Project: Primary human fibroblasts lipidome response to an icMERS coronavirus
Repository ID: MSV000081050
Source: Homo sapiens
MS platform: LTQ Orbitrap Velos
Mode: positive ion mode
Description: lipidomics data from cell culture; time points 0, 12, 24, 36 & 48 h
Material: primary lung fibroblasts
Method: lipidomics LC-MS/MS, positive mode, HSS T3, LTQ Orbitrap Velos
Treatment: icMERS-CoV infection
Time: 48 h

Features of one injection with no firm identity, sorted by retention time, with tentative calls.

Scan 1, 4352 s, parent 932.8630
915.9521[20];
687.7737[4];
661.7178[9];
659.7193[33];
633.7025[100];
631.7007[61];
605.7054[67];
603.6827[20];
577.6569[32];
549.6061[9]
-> Ion formula C59H114NO6+; adduct and structure open. A better scan would help confirm this.

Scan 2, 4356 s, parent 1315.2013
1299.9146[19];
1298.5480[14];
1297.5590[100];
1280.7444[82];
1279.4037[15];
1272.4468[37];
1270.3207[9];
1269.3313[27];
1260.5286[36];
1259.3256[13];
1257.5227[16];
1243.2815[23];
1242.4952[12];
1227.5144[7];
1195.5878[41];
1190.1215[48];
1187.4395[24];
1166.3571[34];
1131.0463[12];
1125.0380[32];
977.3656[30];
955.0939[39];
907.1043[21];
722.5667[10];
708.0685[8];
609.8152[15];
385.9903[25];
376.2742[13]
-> Ion formula C90H156NO4+; adduct and structure open. This ion alone may not settle the call. Some main peaks are unassigned, so the spectrum may be mixed.

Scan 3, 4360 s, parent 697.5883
697.5886[87] (precursor);
580.6377[8];
369.3511[12] (C27H45+);
329.2446[100] (C20H34NaO2+);
161.1324[5] (C12H17+);
147.1166[5] (C11H15+)
-> Likely formula C47H78O2 ([M+Na]+, ion C47H78NaO2+). Class: Steroids and steroid derivatives. Confidence 0.95.

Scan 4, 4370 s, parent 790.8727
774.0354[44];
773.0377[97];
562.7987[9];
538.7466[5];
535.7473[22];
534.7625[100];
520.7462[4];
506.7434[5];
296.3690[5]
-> Ion formula probably C54H112NO+. A better scan would help confirm this.

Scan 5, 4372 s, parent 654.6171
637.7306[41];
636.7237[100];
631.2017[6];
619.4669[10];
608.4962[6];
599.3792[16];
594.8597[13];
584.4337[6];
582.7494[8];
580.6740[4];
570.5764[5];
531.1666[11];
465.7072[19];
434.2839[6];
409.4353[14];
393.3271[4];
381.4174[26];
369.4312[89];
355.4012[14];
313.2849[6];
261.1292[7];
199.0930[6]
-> Ion formula probably C44H80NO2+. A better scan would help confirm this.

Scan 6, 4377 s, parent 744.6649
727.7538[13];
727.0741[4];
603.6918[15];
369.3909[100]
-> Ion formula probably C51H86NO2+. Some main peaks are unassigned, so the spectrum may be mixed.

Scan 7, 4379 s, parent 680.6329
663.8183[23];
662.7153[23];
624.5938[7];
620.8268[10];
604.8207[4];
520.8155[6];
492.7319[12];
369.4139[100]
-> Likely inorganic or metal-containing ion. Confidence 0.65.

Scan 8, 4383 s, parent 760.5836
391.2395[4] (C23H36O3P+);
183.9790[100]
-> Probably PC 34:1, C42H82NO8P, as [M+H]+. A better scan would help confirm this. Confidence 0.78.

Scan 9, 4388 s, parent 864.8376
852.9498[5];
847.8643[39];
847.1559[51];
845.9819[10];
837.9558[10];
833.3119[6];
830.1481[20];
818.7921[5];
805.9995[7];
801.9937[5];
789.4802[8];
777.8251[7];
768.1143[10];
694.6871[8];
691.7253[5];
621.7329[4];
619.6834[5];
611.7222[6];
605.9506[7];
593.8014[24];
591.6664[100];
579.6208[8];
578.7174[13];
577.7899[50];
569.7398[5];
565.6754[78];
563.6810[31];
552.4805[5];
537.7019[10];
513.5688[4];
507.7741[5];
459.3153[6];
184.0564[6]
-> Ion formula probably C55H110NO5+. A better scan would help confirm this.

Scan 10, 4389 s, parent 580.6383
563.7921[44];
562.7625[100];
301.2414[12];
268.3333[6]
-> Ion formula probably C39H82NO+.

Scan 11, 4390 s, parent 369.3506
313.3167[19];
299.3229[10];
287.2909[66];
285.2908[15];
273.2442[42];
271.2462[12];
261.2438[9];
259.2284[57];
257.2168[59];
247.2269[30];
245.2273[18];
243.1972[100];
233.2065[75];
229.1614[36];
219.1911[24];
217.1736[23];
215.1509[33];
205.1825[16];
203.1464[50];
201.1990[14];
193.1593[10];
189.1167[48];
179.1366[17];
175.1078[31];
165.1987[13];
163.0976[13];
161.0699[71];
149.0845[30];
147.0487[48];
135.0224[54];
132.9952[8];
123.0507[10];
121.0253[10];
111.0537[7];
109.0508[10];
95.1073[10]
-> Ion formula C27H45+; adduct and structure open. A better scan would help confirm this. Some main peaks are unassigned, so the spectrum may be mixed.

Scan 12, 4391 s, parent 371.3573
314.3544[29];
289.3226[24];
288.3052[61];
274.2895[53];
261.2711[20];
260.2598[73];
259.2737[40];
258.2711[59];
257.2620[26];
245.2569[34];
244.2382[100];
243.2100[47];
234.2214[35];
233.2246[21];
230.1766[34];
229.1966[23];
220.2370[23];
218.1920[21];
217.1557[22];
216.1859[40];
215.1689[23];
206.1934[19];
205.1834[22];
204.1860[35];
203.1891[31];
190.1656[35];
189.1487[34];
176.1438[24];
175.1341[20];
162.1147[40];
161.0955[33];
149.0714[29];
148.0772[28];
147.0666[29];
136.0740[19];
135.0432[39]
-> Ion formula probably C27H45+. What was isolated is the M+2 isotope of that ion.

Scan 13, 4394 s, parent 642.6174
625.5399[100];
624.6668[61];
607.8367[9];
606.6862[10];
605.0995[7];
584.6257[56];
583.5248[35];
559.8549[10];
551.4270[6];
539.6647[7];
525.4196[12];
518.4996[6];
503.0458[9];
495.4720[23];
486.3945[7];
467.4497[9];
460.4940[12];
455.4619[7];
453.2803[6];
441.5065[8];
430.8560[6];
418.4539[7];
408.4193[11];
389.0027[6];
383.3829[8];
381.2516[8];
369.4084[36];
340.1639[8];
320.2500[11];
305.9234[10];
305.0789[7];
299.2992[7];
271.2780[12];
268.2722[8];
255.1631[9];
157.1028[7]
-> Ion formula probably C43H80NO2+.

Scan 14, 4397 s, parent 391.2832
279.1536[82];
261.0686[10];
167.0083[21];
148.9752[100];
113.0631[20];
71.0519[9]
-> Ion formula probably C24H39O4+. A better scan would help confirm this. Some main peaks are unassigned, so the spectrum may be mixed.

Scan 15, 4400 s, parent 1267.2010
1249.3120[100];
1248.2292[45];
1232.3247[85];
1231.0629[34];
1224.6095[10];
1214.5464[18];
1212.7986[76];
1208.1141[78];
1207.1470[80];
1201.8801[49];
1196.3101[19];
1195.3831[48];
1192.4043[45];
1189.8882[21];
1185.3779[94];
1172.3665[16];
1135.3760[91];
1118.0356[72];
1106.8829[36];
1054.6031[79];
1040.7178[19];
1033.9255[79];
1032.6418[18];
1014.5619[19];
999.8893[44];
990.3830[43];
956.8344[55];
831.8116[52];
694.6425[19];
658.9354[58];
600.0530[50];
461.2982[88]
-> Ion formula probably C86H156NO4+. This ion alone may not settle the call. Some main peaks are unassigned, so the spectrum may be mixed.

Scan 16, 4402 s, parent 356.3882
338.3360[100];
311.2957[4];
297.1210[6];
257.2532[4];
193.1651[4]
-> Ion formula C23H50NO+; adduct and structure open. A better scan would help confirm this. Some main peaks are unassigned, so the spectrum may be mixed.
